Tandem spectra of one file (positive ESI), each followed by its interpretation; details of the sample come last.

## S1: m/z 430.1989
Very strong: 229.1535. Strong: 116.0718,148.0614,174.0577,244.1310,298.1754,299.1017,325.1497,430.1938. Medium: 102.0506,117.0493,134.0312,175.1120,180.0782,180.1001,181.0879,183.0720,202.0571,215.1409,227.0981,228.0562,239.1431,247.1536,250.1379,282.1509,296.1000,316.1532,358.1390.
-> Losses from the precursor: C6H12O6 to 250.1379. Small ions: 116.0718 C5H10NO2+. Tentative formulas, best first: C19H32N3O6S+ 0.12. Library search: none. Retention time: 219 s.

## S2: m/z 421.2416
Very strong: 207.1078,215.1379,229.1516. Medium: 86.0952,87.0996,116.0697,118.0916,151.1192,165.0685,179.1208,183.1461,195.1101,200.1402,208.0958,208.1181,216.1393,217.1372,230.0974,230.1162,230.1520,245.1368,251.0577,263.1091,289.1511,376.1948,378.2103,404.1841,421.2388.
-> C21H33N4O5+; most likely C21H32N4O5 as [M+H]+. No structure assigned. Class: Carboxylic acids and derivatives. A better scan would help confirm this. Retention time: 220 s.
Peaks:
- m/z 86.0952 C5H12N+
- m/z 116.0697 C5H10NO2+
- m/z 151.1192 C4H15N4O2+
- m/z 165.0685 C13H9+
- m/z 200.1402 C9H18N3O2+
- m/z 207.1078 C6H15N4O4+
- m/z 208.0958 C11H14NO3+
- m/z 208.1181 C8H18NO5+
- m/z 215.1379 C10H19N2O3+
- m/z 229.1516 C11H21N2O3+
- m/z 230.0974 C17H12N+
- m/z 230.1162 C14H16NO2+
- m/z 263.1091 C18H15O2+

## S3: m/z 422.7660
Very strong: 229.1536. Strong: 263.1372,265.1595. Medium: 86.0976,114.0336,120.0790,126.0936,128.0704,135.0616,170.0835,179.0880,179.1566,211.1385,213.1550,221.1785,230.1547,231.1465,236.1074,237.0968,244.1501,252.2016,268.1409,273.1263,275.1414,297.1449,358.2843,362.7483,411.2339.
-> Losses from the precursor: C2H4O2 to 362.7483. Small ions: 86.0976 C5H12N+. Often a marker: 86.0976 (leucine or isoleucine immonium); isomers are possible. No confident formula. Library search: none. Retention time: 222 s.

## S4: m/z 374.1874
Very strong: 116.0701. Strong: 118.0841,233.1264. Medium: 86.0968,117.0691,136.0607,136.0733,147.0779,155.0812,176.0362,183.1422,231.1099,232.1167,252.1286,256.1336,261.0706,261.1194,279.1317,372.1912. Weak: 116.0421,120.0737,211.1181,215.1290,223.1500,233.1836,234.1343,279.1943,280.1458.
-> Small ions: 116.0701 C5H10NO2+, 86.0968 C5H12N+. Often a marker: 86.0968 (leucine or isoleucine immonium); isomers are possible. No confident formula. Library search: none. Retention time: 223 s.

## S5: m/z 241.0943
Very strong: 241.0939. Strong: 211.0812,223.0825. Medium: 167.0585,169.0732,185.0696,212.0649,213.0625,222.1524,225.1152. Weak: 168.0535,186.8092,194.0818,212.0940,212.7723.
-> The ion is C14H13N2O2+. A better scan would help confirm this. Retention time: 223 s.

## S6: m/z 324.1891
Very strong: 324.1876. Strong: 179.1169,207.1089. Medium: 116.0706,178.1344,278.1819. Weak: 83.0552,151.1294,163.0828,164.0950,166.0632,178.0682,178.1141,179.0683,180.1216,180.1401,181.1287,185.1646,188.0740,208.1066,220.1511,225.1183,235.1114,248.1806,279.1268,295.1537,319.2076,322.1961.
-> The ion is C16H26N3O4+. Class: Carboxylic acids and derivatives. A better scan would help confirm this. Retention time: 224 s.
Peaks:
- m/z 116.0706 C5H10NO2+
- m/z 166.0632 C12H8N+
- m/z 178.1344 C10H16N3+
- m/z 179.1169 C10H15N2O+
- m/z 180.1401 C11H18NO+
- m/z 185.1646 C10H21N2O+
- m/z 208.1066 C10H14N3O2+
- m/z 324.1876 C16H26N3O4+ precursor

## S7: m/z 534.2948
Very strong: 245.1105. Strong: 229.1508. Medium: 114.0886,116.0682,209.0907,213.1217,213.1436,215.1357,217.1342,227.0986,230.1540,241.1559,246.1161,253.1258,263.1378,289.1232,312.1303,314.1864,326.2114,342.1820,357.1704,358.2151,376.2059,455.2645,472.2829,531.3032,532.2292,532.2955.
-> No confident formula. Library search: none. Retention time: 226 s.

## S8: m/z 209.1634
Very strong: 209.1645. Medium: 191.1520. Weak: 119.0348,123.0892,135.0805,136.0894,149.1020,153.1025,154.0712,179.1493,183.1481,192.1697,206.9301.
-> Ion formula probably C12H21N2O+. Retention time: 228 s.
Candidates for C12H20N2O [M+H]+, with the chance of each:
- CC(C)(C)c1nc2n(c1CO)CCCC2 5%
- (2-cyclohexyl-3,5-dimethylimidazol-4-yl)methanol, Cc1nc(C2CCCCC2)n(C)c1CO 3%
- CC1=C2NC(C)(C)CC2NC(C)(C)C1=O 3%
- something else 89%
Peaks:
- m/z 135.0805 C9H11O+ (C3H10N2 lost)
- m/z 153.1025 C8H13N2O+ (C4H8 lost)
- m/z 183.1481 C10H19N2O+ (C2H2 lost)
- m/z 191.1520 C12H19N2+ (H2O lost)
- m/z 209.1645 C12H21N2O+ precursor

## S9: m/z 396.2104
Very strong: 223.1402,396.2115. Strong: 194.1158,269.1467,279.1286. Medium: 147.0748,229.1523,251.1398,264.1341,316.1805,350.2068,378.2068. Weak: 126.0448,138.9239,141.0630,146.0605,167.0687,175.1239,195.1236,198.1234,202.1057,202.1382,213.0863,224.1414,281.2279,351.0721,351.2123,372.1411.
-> Ion formula probably C19H30N3O6+. Retention time: 231 s.
Peaks:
- m/z 147.0748 C5H11N2O3+
- m/z 194.1158 C11H16NO2+
- m/z 198.1234 C9H16N3O2+
- m/z 202.1057 C9H16NO4+
- m/z 229.1523 C11H21N2O3+
- m/z 264.1341 C13H18N3O3+
- m/z 269.1467 C13H21N2O4+
- m/z 350.2068 C18H28N3O4+ (CH2O2 lost)
- m/z 396.2115 C19H30N3O6+ precursor

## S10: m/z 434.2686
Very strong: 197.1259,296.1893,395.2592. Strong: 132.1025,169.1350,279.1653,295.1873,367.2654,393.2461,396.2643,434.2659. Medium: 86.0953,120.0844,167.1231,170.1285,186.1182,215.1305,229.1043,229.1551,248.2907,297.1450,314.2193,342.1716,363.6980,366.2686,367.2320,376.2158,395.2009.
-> Small ions: 169.1350 C9H17N2O+, 86.0953 C5H12N+. Often a marker: 86.0953 (leucine or isoleucine immonium); isomers are possible. No confident formula. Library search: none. Retention time: 231 s.

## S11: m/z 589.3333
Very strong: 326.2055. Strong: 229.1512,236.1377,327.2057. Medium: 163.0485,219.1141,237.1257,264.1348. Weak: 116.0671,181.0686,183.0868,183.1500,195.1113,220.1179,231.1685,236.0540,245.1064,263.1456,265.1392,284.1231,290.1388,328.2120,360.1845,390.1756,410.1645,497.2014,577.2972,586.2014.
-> C29H45N6O7+; most likely C29H44N6O7 as [M+H]+. No structure assigned. Retention time: 234 s.
Peaks:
- m/z 231.1685 C11H23N2O3+

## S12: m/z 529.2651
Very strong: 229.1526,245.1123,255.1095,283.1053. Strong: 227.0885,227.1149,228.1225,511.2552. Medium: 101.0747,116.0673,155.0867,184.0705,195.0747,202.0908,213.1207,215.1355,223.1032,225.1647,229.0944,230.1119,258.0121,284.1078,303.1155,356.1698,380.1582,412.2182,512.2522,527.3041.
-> Ion formula probably C27H37N4O7+. This ion alone may not settle the call. Retention time: 234 s.
Peaks:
- m/z 155.0867 C12H11+
- m/z 184.0705 C7H10N3O3+
- m/z 195.0747 C9H11N2O3+
- m/z 223.1032 C6H15N4O5+
- m/z 225.1647 C17H21+
- m/z 228.1225 C11H18NO4+
- m/z 229.1526 C11H21N2O3+
- m/z 230.1119 C9H16N3O4+
- m/z 245.1123 C10H17N2O5+
- m/z 303.1155 C12H19N2O7+
- m/z 356.1698 C17H26NO7+
- m/z 380.1582 C21H22N3O4+
- m/z 511.2552 C27H35N4O6+ (H2O lost)

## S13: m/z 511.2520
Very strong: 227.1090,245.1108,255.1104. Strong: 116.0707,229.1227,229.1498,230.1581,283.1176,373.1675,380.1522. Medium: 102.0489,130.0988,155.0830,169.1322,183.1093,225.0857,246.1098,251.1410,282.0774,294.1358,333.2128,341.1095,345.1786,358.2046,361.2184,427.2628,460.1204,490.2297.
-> C27H35N4O6+; most likely C27H34N4O6 as [M+H]+. No structure assigned. A better scan would help confirm this. Retention time: 234 s.
Peaks:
- m/z 116.0707 C5H10NO2+
- m/z 155.0830 C7H11N2O2+
- m/z 169.1322 C9H17N2O+
- m/z 183.1093 C4H15N4O4+
- m/z 225.0857 C10H13N2O4+
- m/z 227.1090 C15H15O2+
- m/z 229.1227 C15H17O2+
- m/z 245.1108 C10H17N2O5+
- m/z 282.0774 C16H12NO4+
- m/z 341.1095 C18H17N2O5+
- m/z 361.2184 C25H29O2+
- m/z 427.2628 C25H35N2O4+ (C2N2O2 lost)

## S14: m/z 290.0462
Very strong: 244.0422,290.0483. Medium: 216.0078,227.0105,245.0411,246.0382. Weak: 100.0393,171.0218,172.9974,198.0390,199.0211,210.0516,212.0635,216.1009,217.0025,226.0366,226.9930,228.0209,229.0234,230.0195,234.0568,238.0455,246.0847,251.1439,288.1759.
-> C14H12NO4S+; most likely C14H11NO4S as [M+H]+. No structure assigned. A better scan would help confirm this. Retention time: 241 s.
Peaks:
- m/z 100.0393 C4H6NO2+
- m/z 198.0390 C12H8NS+ (C2H4O4 lost)
- m/z 199.0211 C12H7OS+ (C2H5NO3 lost)
- m/z 234.0568 C12H12NO2S+ (C2O2 lost)
- m/z 244.0422 C13H10NO2S+ (CH2O2 lost)
- m/z 290.0483 C14H12NO4S+ precursor

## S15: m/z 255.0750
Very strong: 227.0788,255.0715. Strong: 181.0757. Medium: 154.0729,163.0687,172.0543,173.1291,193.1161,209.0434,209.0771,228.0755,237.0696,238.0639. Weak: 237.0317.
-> Losses from the precursor: CO to 227.0788, C2H2O3 to 181.0757. No confident formula. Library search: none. Retention time: 243 s.

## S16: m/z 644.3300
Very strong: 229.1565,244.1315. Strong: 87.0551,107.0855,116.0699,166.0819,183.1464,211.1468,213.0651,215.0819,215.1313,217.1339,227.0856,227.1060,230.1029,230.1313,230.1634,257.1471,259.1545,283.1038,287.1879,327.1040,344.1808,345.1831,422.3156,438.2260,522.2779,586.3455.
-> Small ions: 116.0699 C5H10NO2+, 87.0551 C3H7N2O+. No confident formula. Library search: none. Retention time: 244 s.

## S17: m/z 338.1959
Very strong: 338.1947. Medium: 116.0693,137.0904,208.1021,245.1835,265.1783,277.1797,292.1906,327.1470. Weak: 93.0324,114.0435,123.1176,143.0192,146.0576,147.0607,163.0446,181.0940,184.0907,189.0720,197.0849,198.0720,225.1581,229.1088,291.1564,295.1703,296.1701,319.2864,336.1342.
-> Ion formula probably C18H28NO5+. A better scan would help confirm this. Retention time: 246 s.

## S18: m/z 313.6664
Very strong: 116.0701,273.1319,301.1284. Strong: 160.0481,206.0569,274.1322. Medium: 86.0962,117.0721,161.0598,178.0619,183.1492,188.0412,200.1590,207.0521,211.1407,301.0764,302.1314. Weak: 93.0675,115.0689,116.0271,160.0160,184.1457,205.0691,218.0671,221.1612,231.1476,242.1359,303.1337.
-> Small ions: 86.0962 C5H12N+. No confident formula. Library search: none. Retention time: 248 s.

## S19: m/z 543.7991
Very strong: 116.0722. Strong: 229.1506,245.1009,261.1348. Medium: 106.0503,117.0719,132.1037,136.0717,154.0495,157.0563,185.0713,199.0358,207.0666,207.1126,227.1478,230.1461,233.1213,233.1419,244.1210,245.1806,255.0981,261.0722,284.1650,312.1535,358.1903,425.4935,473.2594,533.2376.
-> Small ions: 116.0722 C5H10NO2+. No confident formula. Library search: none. Retention time: 248 s.

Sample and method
Organism: Staphylococcus pasteuri
Instrument: maXis
Medium: Tryptic Soy Broth
Material: bacterial culture supernatant extract
Extract: methanol
Setting: healthy human skin isolate
Study: Staphylococcus healthy skin isolates
MassIVE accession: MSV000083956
